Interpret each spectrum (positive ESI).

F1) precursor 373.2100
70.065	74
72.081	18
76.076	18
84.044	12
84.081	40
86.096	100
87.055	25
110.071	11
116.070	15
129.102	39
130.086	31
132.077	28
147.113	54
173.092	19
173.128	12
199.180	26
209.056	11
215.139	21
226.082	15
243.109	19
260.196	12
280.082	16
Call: By mass alone: 173.092 C7H13N2O3+, 147.113 C6H15N2O2+, 116.070 C5H10NO2+, 110.071 C5H8N3+, 87.055 C3H7N2O+, 86.096 C5H12N+, 84.081 C5H10N+, 84.044 C4H6NO+, 76.076 C3H10NO+, 72.081 C4H10N+, 70.065 C4H8N+. RT 0.5 min.

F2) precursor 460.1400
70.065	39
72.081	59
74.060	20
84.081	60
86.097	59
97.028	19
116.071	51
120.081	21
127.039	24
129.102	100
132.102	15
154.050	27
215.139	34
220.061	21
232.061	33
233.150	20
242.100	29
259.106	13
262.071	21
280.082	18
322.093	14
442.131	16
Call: Ranked ion formulas (unconfirmed): C14H26N3O14+ (score 0.35, explains 100%). Mass differences fit H2O to 442.131. By mass alone: 154.050 C7H8NO3+, 129.102 C6H13N2O+, 120.081 C8H10N+, 116.071 C5H10NO2+, 97.028 C5H5O2+, 86.097 C5H12N+, 84.081 C5H10N+, 74.060 C3H8NO+, 72.081 C4H10N+, 70.065 C4H8N+. RT 0.5 min.

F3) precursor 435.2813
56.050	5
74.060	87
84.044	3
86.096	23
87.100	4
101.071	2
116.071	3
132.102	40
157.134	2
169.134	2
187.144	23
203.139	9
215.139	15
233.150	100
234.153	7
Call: Ranked ion formulas (unconfirmed): C19H39N4O7+ (score 0.40, explains 91%). By mass alone: 86.096 C5H12N+, 74.060 C3H8NO+, 56.050 C3H6N+. RT 0.6 min.

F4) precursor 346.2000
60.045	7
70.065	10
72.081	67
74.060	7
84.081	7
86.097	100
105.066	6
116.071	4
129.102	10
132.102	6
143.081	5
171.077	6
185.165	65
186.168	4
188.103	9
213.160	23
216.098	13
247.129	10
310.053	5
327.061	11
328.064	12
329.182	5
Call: By mass alone: 143.081 C6H11N2O2+, 132.102 C6H14NO2+, 105.066 C3H9N2O2+, 86.097 C5H12N+, 84.081 C5H10N+, 74.060 C3H8NO+, 72.081 C4H10N+, 70.065 C4H8N+, 60.045 C2H6NO+. RT 0.6 min.

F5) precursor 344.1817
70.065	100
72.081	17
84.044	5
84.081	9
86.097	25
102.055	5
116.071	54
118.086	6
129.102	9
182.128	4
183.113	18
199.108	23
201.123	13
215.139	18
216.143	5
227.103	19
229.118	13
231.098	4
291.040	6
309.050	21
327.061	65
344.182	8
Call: Ion C15H26N3O6+, likely [M+H]+ of C15H25N3O6; structure open. Confidence 0.80. RT 0.6 min.
Ranked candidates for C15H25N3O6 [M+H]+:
  Pro-Glu-Val, CC(C)C(NC(=O)C(CCC(=O)O)NC(=O)C1CCCN1)C(=O)O 0.14
  Glu-Val-Pro, CC(C)C(NC(=O)C(N)CCC(=O)O)C(=O)N1CCCC1C(=O)O 0.12
  Asp-Leu-Pro, CC(C)CC(NC(=O)C(N)CC(=O)O)C(=O)N1CCCC1C(=O)O 0.09
  Leu-Asp-Pro, CC(C)CC(N)C(=O)NC(CC(=O)O)C(=O)N1CCCC1C(=O)O 0.07
  Asp-Ile-Pro, CCC(C)C(NC(=O)C(N)CC(=O)O)C(=O)N1CCCC1C(=O)O 0.05
  other 0.53
Annotated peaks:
  70.065: C4H8N+
  72.081: C4H10N+
  84.044: C4H6NO+
  84.081: C5H10N+
  86.097: C5H12N+
  102.055: C4H8NO2+
  116.071: C5H10NO2+
  118.086: C5H12NO2+
  129.102: C6H13N2O+
  182.128: C9H16N3O+
  183.113: C9H15N2O2+
  199.108: C9H15N2O3+
  201.123: C9H17N2O3+
  215.139: C10H19N2O3+
  227.103: C10H15N2O4+
  229.118: C10H17N2O4+
  231.098: C9H15N2O5+
  344.182: C15H26N3O6+ precursor

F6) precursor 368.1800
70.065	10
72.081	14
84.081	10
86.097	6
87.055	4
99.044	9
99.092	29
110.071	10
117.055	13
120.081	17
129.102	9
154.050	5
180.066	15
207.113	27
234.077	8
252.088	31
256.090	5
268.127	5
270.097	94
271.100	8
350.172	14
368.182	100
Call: Ranked ion formulas (unconfirmed): C17H26N3O6+ (score 0.25, explains 90%). By mass alone: 120.081 C8H10N+, 117.055 C5H9O3+, 110.071 C5H8N3+, 99.092 C5H11N2+, 99.044 C5H7O2+, 86.097 C5H12N+, 84.081 C5H10N+, 72.081 C4H10N+, 70.065 C4H8N+. RT 0.6 min.

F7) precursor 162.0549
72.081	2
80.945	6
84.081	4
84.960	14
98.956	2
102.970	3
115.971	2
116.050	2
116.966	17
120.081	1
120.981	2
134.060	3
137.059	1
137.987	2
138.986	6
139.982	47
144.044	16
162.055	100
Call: Likely magnesium adduct ion: MgC3H12N3OS+. Confidence 0.56. RT 0.7 min.

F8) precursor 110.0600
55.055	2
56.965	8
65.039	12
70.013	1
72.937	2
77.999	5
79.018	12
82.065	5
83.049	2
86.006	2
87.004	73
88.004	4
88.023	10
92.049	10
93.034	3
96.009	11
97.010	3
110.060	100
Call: The ion is C6H8NO+. May be an in-source fragment. RT 0.7 min.

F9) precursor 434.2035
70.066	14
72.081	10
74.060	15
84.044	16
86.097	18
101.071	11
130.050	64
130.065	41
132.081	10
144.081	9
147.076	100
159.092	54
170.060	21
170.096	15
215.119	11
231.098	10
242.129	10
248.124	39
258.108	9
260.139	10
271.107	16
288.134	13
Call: Likely CC(O)C(NC(=O)C(N)Cc1c[nH]c2ccccc12)C(=O)NC(CCC(N)=O)C(=O)O or a close isomer (C20H27N5O6, [M+H]+). Class: Polypeptides. Confidence 0.74. RT 0.7 min.
Ranked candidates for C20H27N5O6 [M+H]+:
  CC(O)C(NC(=O)C(N)Cc1c[nH]c2ccccc12)C(=O)NC(CCC(N)=O)C(=O)O 0.74
  other 0.26
Annotated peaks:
  70.066: C4H8N+
  72.081: C4H10N+
  74.060: C3H8NO+
  84.044: C4H6NO+
  86.097: C5H12N+
  101.071: C4H9N2O+
  130.050: C5H8NO3+
  130.065: C9H8N+
  132.081: C9H10N+
  144.081: C10H10N+
  147.076: C5H11N2O3+
  159.092: C10H11N2+
  170.060: C11H8NO+
  170.096: C12H12N+
  215.119: C13H15N2O+
  231.098: C9H15N2O5+
  242.129: C14H16N3O+
  248.124: C9H18N3O5+
  258.108: C10H16N3O5+
  260.139: C14H18N3O2+
  271.107: C15H15N2O3+
  288.134: C15H18N3O3+

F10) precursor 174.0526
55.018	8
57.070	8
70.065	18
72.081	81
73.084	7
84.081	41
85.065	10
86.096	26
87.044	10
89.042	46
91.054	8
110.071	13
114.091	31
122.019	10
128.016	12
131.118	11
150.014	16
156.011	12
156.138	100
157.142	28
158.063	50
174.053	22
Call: The ion is C8H9NNaO2+. This ion alone may not settle the call. Some main peaks are unassigned, so the spectrum may be mixed. RT 0.7 min.

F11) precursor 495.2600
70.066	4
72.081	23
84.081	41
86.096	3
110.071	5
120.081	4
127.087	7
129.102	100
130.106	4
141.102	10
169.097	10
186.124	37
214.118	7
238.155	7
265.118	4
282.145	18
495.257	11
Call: Ranked ion formulas (unconfirmed): C27H35N4O5+ (score 0.10, explains 97%). By mass alone: 129.102 C6H13N2O+, 127.087 C6H11N2O+, 84.081 C5H10N+, 72.081 C4H10N+. RT 0.7 min.

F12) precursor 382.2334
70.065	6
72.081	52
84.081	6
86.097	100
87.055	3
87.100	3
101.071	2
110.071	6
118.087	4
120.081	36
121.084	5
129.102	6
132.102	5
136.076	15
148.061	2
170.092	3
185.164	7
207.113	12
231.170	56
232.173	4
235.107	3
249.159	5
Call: Tentative composition C19H32N3O5+. Confidence 0.53. RT 0.7 min.
Annotated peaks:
  70.065: C4H8N+
  72.081: C4H10N+
  84.081: C5H10N+
  86.097: C5H12N+
  110.071: C5H8N3+
  120.081: C8H10N+
  129.102: C6H13N2O+
  132.102: C6H14NO2+
  136.076: C8H10NO+
  185.164: C10H21N2O+
  207.113: C11H15N2O2+
  231.170: C11H23N2O3+
  249.159: C14H21N2O2+

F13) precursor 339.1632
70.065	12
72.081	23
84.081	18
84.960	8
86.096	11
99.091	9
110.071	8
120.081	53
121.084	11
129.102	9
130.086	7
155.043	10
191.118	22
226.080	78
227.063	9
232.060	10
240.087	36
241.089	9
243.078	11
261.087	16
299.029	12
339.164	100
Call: Ion C13H24N4NaO5+, likely [M+Na]+ of C13H24N4O5; structure open. This ion alone may not settle the call. Confidence 0.78. RT 0.8 min.
Annotated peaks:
  70.065: C4H8N+
  72.081: C4H10N+
  84.081: C5H10N+
  86.096: C5H12N+
  99.091: C5H11N2+
  110.071: C5H8N3+
  120.081: C8H10N+
  129.102: C6H13N2O+
  130.086: C6H12NO2+
  155.043: C4H8N2NaO3+
  191.118: C11H15N2O+
  226.080: C7H13N3NaO4+
  227.063: C7H12N2NaO5+
  240.087: C11H14NO5+ (loss of C2H10N3Na)
  339.164: C13H24N4NaO5+ precursor

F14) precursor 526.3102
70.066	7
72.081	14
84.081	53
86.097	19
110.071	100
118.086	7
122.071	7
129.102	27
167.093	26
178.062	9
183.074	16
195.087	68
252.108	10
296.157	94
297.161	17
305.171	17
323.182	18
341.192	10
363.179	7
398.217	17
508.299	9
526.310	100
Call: Tentative composition C22H40N9O6+. Confidence 0.55. RT 0.8 min.
Annotated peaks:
  70.066: C4H8N+
  72.081: C4H10N+
  84.081: C5H10N+
  86.097: C5H12N+
  110.071: C5H8N3+
  118.086: C5H12NO2+
  122.071: C6H8N3+
  129.102: C6H13N2O+
  167.093: C7H11N4O+
  178.062: C8H8N3O2+
  323.182: C14H23N6O3+
  508.299: C22H38N9O5+ (loss of H2O)
  526.310: C22H40N9O6+ precursor

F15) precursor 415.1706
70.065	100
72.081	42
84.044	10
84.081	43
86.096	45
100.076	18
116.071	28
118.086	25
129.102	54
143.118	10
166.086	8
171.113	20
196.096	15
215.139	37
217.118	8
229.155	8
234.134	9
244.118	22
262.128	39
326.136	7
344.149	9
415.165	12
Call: Ranked ion formulas (unconfirmed): C18H27N2O9+ (score 0.53, explains 97%). Under C18H27N2O9+: fragments: 262.128 C11H20NO6+, 244.118 C11H18NO5+, 234.134 C10H20NO5+, 229.155 C11H21N2O3+, 217.118 C9H17N2O4+, 215.139 C10H19N2O3+, 196.096 C10H14NO3+, 171.113 C8H15N2O2+, 166.086 C9H12NO2+, 143.118 C7H15N2O+, 129.102 C6H13N2O+, 118.086 C5H12NO2+, 116.071 C5H10NO2+, 100.076 C5H10NO+, 86.096 C5H12N+, 84.081 C5H10N+, 84.044 C4H6NO+, 72.081 C4H10N+, 70.065 C4H8N+. RT 0.8 min.

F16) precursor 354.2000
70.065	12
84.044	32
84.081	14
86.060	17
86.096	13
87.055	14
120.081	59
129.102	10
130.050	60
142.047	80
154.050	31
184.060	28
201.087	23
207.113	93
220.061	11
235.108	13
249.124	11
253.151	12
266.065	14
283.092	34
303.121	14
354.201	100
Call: By mass alone: 154.050 C7H8NO3+, 130.050 C5H8NO3+, 129.102 C6H13N2O+, 120.081 C8H10N+, 87.055 C3H7N2O+, 86.096 C5H12N+, 86.060 C4H8NO+, 84.081 C5H10N+, 84.044 C4H6NO+, 70.065 C4H8N+. RT 0.8 min.

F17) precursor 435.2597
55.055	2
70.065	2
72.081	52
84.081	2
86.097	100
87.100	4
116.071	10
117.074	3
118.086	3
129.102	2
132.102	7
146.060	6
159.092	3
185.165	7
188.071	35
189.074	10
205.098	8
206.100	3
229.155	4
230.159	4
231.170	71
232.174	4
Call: Ranked ion formulas (unconfirmed): C22H35N4O5+ (score 0.20, explains 88%). By mass alone: 116.071 C5H10NO2+, 86.097 C5H12N+, 72.081 C4H10N+. RT 0.8 min.

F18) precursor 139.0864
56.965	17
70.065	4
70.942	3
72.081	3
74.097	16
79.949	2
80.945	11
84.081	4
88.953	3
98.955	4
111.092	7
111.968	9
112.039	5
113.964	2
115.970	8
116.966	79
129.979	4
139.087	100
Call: Ion C7H11N2O+, likely [M+H]+ of C7H10N2O; structure open. Some main peaks are unassigned, so the spectrum may be mixed. RT 0.9 min.

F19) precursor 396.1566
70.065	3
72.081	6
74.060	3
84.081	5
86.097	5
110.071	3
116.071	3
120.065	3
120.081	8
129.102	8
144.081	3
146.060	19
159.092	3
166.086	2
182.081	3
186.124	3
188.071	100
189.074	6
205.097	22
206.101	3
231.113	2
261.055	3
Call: By mass alone: 120.081 C8H10N+, 84.081 C5H10N+, 72.081 C4H10N+. RT 0.9 min.

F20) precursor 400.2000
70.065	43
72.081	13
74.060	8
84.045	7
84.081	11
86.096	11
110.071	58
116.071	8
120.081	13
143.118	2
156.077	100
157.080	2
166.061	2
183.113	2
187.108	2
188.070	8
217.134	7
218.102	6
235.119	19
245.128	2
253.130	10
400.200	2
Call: Tentatively NC(Cc1ccccc1)C(=O)N1CCCC1C(=O)NC(Cc1cnc[nH]1)C(=O)O or a related isomer (C20H25N5O4, [M+H]+). Class: Polypeptides. Confidence 0.60. RT 0.9 min.
Ranked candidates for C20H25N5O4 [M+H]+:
  NC(Cc1ccccc1)C(=O)N1CCCC1C(=O)NC(Cc1cnc[nH]1)C(=O)O 0.60
  O=C(O)C(Cc1cnc[nH]1)NC(=O)C(Cc1ccccc1)NC(=O)C1CCCN1 0.12
  other 0.28
Annotated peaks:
  70.065: C4H8N+
  72.081: C4H10N+
  74.060: C3H8NO+
  84.045: C4H6NO+
  84.081: C5H10N+
  86.096: C5H12N+
  110.071: C5H8N3+
  116.071: C5H10NO2+
  120.081: C8H10N+
  156.077: C6H10N3O2+
  188.070: C11H10NO2+
  217.134: C13H17N2O+
  235.119: C11H15N4O2+
  253.130: C11H17N4O3+
  400.200: C20H26N5O4+ precursor

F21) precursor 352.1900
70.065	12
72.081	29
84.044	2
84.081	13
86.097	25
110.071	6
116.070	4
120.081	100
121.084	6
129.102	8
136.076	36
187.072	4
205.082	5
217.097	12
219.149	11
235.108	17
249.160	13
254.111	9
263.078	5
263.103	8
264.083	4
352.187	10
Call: Ranked ion formulas (unconfirmed): C14H30N3O5S+ (score 0.18, explains 75%). By mass alone: 136.076 C8H10NO+, 129.102 C6H13N2O+, 120.081 C8H10N+, 110.071 C5H8N3+, 86.097 C5H12N+, 84.081 C5H10N+, 72.081 C4H10N+, 70.065 C4H8N+. RT 0.9 min.

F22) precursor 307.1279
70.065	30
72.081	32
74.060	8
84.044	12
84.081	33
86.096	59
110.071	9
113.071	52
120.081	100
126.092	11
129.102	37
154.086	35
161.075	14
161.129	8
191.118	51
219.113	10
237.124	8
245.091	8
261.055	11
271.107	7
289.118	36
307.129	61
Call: Tentative composition C15H19N2O5+. This ion alone may not settle the call. Confidence 0.64. RT 0.9 min.
Annotated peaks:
  70.065: C4H8N+
  72.081: C4H10N+
  74.060: C3H8NO+
  84.044: C4H6NO+
  84.081: C5H10N+
  86.096: C5H12N+
  113.071: C5H9N2O+
  120.081: C8H10N+
  126.092: C7H12NO+
  129.102: C6H13N2O+
  154.086: C8H12NO2+
  191.118: C11H15N2O+
  219.113: C12H15N2O2+ (loss of C3H4O3)
  237.124: C12H17N2O3+ (loss of C3H2O2)
  245.091: C13H13N2O3+ (loss of C2H6O2)
  271.107: C15H15N2O3+ (loss of 2 H2O)
  289.118: C15H17N2O4+ (loss of H2O)
  307.129: C15H19N2O5+ precursor

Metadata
Source: Homo sapiens
Instrument: Q Exactive
Preparation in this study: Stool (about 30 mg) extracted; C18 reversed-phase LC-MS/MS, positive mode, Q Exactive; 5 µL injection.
Material: feces
Method: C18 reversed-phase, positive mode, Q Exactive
Clinical group: inflammatory bowel disease
Data set: SEED - Hyperbaric
Accession: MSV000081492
